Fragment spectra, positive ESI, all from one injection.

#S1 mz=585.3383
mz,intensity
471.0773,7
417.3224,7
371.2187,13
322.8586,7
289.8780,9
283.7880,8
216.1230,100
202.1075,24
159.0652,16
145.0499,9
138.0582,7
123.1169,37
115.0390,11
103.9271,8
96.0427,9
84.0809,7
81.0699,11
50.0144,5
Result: Assigned ions: 216.1230 C10H18NO4+, 202.1075 C9H16NO4+, 123.1169 C9H15+. Tentative composition C29H49N2O10+. Confidence 0.58. Observed at 4.2 min.

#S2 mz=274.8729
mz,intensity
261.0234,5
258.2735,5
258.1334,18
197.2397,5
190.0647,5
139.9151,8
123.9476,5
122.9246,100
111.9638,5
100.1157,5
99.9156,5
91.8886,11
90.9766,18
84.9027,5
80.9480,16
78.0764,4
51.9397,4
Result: Likely inorganic or metal-containing ion. Confidence 0.65. Observed at 0.2 min.

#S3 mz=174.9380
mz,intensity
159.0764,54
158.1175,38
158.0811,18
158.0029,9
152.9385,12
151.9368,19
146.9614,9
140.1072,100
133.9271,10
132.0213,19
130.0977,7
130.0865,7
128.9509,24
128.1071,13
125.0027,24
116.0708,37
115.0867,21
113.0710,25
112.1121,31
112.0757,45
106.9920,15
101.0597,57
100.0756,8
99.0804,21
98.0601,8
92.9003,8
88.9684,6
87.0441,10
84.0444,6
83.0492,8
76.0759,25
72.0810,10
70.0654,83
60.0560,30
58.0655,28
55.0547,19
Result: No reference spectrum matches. No confident formula. Observed at 0.2 min.

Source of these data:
Organism or sample type: Homo sapiens
Mass spectrometer: Q Exactive
Method: positive mode, Q Exactive
Clinical group: schizophrenia
Material: stool
Project: Schizophrenia and aging study
MassIVE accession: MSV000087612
